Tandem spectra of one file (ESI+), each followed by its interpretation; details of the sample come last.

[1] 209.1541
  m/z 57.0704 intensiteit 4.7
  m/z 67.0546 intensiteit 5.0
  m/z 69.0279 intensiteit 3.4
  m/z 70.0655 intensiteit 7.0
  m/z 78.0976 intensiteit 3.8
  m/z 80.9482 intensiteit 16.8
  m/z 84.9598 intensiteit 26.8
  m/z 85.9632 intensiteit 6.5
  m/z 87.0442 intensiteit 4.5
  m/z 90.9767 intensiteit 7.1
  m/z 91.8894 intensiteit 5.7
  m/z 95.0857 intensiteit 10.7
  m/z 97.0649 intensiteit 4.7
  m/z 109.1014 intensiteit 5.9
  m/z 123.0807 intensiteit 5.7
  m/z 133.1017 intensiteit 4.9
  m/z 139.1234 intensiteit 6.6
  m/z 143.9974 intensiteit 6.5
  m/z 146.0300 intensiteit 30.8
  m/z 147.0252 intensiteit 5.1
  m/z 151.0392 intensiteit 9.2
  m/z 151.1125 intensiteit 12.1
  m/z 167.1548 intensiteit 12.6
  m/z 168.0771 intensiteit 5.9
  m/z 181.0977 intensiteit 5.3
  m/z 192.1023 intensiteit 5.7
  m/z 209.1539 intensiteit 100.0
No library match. No confident formula. Small ions: 167.1548 C10H19N2+, 151.1125 C10H15O+, 139.1234 C8H15N2+, 133.1017 C10H13+, 123.0807 C8H11O+, 109.1014 C8H13+, 97.0649 C6H9O+, 95.0857 C7H11+, 87.0442 C4H7O2+, 67.0546 C5H7+, 57.0704 C4H9+. It comes off at 5.2 min.

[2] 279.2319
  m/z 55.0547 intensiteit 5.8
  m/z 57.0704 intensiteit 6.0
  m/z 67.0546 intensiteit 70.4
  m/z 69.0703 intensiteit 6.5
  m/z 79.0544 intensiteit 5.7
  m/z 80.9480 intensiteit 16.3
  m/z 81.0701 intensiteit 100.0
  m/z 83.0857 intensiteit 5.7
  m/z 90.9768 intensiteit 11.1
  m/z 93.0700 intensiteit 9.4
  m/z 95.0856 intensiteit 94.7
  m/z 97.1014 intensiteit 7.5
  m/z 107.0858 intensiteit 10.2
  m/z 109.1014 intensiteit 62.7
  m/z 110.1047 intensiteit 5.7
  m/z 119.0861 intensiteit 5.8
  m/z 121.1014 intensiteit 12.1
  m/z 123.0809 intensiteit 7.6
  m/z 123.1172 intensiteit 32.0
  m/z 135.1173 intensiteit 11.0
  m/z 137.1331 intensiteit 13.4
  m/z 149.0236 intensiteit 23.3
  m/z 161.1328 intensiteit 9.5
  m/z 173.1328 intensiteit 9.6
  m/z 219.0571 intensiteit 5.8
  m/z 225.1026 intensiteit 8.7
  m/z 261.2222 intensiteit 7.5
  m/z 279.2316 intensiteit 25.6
Tentatively the lipid FA 18:2;O (C18H32O3, [M+H-H2O]+). Estimated probability 0.55. It comes off at 5.3 min.
Assigned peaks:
  55.0547: C4H7+
  57.0704: C4H9+
  67.0546: C5H7+
  69.0703: C5H9+
  79.0544: C6H7+
  81.0701: C6H9+ (loss of C12H22O2)
  83.0857: C6H11+ (loss of C12H20O2)
  93.0700: C7H9+ (loss of C11H22O2)
  95.0856: C7H11+ (loss of C11H20O2)
  97.1014: C7H13+ (loss of C11H18O2)
  107.0858: C8H11+ (loss of C10H20O2)
  109.1014: C8H13+ (loss of C10H18O2)
  119.0861: C9H11+ (loss of C9H20O2)
  121.1014: C9H13+ (loss of C9H18O2)
  123.0809: C8H11O+ (loss of C10H20O)
  123.1172: C9H15+ (loss of C9H16O2)
  135.1173: C10H15+ (loss of C8H16O2)
  137.1331: C10H17+ (loss of C8H14O2)
  161.1328: C12H17+ (loss of C6H14O2)
  261.2222: C18H29O+ (loss of H2O)
  279.2316: precursor

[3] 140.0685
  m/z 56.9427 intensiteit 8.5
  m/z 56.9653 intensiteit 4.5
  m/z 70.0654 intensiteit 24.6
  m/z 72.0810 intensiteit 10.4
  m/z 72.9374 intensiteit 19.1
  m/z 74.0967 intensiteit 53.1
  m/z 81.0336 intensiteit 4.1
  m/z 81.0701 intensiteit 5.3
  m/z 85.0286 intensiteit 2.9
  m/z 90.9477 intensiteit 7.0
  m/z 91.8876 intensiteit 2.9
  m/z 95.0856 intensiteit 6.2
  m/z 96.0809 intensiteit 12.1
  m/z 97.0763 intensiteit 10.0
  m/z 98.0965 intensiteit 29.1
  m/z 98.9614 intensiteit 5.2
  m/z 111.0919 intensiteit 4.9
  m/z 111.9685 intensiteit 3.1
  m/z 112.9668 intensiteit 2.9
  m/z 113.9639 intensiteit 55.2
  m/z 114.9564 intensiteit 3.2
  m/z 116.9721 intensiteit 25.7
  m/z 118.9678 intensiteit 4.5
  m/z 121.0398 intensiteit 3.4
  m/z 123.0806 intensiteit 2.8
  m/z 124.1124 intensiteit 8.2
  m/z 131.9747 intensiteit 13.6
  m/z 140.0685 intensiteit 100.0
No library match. No confident formula. Small ions: 72.0810 C4H10N+, 70.0654 C4H8N+. Commonly read as 70.0654 (proline immonium), though other structures fit. It comes off at 5.3 min.

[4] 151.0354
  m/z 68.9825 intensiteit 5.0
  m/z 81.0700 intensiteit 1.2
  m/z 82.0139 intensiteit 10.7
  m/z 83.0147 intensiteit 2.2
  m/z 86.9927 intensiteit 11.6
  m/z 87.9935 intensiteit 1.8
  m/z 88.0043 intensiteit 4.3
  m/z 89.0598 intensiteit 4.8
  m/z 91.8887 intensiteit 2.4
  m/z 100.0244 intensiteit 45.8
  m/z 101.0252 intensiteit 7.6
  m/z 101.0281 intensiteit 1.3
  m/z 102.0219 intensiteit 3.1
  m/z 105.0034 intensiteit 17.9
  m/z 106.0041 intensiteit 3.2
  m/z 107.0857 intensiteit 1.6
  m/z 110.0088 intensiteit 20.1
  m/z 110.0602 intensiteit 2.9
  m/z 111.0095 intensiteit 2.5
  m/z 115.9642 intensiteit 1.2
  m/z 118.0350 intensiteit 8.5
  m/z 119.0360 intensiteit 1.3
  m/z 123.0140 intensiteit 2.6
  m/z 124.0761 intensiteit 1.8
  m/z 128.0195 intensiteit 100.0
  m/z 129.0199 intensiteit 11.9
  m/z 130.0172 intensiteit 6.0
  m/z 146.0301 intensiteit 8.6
Probably not a sample metabolite as such: magnesium adduct ion, MgC5H7N2O2+. Estimated probability 0.79. It comes off at 5.2 min.

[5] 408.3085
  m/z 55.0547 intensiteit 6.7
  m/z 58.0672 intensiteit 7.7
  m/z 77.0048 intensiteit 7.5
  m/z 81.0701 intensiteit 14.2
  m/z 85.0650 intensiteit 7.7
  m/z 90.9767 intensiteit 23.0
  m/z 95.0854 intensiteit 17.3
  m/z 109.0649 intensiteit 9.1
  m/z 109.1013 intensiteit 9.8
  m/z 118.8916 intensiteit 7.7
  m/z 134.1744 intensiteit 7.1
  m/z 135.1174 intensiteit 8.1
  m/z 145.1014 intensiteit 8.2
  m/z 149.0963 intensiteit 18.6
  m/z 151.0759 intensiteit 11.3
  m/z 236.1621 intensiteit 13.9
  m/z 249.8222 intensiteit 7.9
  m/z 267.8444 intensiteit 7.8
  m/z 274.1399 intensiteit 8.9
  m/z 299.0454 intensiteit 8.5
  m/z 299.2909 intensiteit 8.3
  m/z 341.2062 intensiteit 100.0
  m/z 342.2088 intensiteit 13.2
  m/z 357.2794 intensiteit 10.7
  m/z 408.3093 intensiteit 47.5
Best ion formula, uncertain: C22H43NNaO4+. This ion alone may not settle the call. Much of the strong signal is not assigned to this ion. It comes off at 5.3 min.

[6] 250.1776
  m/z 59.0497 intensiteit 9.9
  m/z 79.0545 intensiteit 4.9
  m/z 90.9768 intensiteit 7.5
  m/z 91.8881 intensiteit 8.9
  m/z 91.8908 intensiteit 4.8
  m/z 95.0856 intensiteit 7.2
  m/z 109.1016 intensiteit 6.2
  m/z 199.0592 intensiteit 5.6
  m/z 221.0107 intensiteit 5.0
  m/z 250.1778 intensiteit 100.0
The ion is C13H25NNaO2+. This ion alone may not settle the call. It comes off at 5.3 min.

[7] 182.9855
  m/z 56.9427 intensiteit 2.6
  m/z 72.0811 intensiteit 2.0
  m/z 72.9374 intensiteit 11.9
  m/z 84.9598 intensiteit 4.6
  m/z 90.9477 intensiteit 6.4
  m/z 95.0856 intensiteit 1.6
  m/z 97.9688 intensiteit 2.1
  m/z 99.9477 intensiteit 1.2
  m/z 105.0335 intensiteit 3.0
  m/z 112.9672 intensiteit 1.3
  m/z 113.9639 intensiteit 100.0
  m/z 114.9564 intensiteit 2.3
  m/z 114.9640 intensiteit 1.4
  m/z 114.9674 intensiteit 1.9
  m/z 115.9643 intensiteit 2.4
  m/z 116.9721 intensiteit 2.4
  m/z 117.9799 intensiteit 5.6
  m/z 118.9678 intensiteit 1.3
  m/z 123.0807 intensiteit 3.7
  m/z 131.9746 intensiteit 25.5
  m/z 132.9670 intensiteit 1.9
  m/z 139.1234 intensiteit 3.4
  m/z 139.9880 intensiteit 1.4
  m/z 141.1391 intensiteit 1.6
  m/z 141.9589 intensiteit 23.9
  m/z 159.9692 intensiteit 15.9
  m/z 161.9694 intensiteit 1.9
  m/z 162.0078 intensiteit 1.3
Reads as inorganic or metal-containing ion. Estimated probability 0.80. It comes off at 5.1 min.

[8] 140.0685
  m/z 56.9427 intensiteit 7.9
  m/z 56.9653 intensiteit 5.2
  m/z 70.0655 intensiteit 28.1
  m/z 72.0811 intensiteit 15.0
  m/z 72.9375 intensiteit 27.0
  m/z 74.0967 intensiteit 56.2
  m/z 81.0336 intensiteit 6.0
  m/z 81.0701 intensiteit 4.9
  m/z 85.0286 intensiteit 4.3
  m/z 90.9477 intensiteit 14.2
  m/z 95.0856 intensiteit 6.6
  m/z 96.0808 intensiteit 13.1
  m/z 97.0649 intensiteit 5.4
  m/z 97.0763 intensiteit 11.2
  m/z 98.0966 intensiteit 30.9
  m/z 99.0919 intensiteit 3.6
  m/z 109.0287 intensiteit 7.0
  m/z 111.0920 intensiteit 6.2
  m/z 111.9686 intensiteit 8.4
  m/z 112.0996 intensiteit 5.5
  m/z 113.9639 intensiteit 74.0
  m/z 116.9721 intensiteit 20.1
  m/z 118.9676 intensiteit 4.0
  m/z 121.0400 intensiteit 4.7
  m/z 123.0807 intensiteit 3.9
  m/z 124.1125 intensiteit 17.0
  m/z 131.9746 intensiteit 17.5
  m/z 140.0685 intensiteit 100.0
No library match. No confident formula. Small ions: 72.0811 C4H10N+, 70.0655 C4H8N+. Commonly read as 70.0655 (proline immonium), though other structures fit. It comes off at 4.9 min.

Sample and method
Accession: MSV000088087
